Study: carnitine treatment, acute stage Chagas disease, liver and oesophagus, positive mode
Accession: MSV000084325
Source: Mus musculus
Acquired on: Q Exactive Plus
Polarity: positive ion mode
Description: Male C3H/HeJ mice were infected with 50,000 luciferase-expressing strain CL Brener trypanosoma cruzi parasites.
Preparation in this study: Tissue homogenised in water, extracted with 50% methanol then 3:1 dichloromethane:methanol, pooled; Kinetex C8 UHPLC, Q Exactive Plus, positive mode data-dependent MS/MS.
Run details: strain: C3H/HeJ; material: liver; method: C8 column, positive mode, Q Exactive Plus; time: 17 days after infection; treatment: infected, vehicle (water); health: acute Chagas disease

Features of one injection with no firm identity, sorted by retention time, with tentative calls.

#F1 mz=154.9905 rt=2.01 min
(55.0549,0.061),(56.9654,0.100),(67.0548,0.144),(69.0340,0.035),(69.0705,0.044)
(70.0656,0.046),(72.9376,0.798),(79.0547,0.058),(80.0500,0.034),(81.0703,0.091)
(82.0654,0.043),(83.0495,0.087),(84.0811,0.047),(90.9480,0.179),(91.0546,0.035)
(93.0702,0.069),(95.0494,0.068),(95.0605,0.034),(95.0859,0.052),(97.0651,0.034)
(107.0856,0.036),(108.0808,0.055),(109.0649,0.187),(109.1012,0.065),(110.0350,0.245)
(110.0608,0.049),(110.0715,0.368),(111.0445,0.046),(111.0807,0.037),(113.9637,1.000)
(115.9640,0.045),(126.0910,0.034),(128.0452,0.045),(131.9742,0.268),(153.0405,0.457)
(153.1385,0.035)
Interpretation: Reads as iron adduct ion (FeC4H7N2O+).

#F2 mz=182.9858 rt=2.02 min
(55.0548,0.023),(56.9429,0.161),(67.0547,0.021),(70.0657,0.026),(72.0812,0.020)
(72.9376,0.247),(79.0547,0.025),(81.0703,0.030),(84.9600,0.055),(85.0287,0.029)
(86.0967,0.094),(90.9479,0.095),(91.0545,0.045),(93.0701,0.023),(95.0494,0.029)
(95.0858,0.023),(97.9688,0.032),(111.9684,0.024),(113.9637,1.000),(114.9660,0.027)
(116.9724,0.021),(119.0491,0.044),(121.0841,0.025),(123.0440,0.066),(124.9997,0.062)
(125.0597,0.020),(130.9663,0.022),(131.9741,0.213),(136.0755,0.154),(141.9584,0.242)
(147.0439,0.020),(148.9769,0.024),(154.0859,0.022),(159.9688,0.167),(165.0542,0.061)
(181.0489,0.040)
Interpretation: Reads as iron adduct ion (FeC5H7N2O2+).

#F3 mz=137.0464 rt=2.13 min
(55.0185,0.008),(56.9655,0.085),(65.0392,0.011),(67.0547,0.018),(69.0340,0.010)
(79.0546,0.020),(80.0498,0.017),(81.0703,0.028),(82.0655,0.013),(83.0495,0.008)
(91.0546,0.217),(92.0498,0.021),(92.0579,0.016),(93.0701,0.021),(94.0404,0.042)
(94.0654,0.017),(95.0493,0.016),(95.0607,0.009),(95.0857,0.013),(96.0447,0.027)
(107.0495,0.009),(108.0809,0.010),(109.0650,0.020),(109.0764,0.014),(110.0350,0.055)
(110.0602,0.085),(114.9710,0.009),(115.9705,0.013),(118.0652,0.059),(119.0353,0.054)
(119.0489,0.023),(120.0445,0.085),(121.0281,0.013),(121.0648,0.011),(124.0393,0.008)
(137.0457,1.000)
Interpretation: Neutral losses: H2O to 119.0353, HCN to 110.0350, HNCO to 94.0404. C5H5N4O+; most likely C5H4N4O as [M+H]+. No structure assigned.

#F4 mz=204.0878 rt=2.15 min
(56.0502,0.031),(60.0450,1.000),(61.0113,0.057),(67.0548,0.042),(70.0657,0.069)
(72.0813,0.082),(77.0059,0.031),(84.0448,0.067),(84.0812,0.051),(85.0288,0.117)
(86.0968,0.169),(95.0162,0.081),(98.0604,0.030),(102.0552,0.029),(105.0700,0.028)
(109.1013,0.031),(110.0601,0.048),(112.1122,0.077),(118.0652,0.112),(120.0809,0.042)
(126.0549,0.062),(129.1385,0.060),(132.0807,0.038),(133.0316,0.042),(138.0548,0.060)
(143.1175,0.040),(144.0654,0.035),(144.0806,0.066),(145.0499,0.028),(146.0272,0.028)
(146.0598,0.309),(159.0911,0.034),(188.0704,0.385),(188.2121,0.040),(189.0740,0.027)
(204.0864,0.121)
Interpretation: Best ion formula, uncertain: C8H14NO5+.
Structure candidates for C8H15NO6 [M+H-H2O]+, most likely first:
- N-acetylglucosamine, CC(=O)NC1C(O)OC(CO)C(O)C1O: 10%
- N-Acetyl-glucopyranosylamine, CC(=O)NC1OC(CO)C(O)C(O)C1O: 7%
- not listed: 83%

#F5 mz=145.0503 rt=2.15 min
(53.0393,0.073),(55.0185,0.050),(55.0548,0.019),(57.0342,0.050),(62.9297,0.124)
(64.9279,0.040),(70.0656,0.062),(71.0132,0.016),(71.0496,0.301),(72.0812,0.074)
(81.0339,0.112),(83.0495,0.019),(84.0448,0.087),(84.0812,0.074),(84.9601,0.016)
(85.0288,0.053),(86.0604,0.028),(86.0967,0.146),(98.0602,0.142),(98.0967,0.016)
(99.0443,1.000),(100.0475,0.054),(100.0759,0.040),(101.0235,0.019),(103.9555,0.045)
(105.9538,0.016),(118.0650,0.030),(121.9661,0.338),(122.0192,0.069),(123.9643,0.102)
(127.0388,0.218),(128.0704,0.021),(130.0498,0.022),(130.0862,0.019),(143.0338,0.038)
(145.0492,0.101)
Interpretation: Neutral losses: CH2O2 to 99.0443, CH2O2 + H2O to 81.0339, C2H2O3 to 71.0496. Fragments with one fitting formula: 85.0288 C4H5O2+, 84.0448 C4H6NO+, 81.0339 C5H5O+, 71.0496 C4H7O+, 53.0393 C4H5+.

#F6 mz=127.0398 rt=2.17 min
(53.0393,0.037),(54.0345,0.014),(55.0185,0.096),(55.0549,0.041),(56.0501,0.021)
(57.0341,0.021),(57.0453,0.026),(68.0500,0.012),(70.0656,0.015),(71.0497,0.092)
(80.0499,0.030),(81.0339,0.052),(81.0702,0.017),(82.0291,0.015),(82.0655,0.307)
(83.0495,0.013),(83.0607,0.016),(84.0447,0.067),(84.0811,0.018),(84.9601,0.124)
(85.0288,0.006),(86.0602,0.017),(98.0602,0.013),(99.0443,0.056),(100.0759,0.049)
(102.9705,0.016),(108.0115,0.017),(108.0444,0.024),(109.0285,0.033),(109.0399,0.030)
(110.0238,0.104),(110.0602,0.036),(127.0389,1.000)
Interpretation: Neutral losses: H2O to 109.0285, CO to 99.0443, CH2O2 to 81.0339, C2H2O3 to 53.0393. Best ion formula, uncertain: C6H7O3+.

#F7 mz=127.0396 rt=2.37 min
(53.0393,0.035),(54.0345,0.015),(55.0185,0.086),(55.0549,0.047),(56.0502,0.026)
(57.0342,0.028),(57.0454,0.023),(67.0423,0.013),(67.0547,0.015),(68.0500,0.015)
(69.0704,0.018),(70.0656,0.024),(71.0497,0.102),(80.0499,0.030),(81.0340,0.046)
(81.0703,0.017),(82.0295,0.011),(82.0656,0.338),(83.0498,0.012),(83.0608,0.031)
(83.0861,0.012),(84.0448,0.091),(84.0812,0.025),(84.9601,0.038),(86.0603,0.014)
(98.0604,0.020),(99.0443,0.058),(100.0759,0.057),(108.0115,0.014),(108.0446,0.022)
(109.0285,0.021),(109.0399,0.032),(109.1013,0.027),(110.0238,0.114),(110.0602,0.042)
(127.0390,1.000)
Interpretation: Neutral losses: CO to 99.0443, CH2O2 to 81.0340, C2H2O3 to 53.0393. Best ion formula, uncertain: C6H7O3+.

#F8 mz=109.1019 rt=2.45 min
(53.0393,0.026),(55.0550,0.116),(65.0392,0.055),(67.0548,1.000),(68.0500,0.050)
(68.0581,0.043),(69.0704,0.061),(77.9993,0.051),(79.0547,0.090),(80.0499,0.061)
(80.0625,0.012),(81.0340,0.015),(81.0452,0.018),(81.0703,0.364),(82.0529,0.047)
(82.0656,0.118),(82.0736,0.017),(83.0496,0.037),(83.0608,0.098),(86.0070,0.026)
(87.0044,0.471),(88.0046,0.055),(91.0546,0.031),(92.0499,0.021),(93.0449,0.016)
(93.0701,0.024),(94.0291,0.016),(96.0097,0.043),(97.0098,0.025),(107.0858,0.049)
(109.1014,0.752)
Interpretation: Neutral losses: C2H4 to 81.0703, C3H6 to 67.0548. Fragments with one fitting formula: 81.0703 C6H9+, 79.0547 C6H7+, 69.0704 C5H9+, 67.0548 C5H7+, 55.0550 C4H7+.
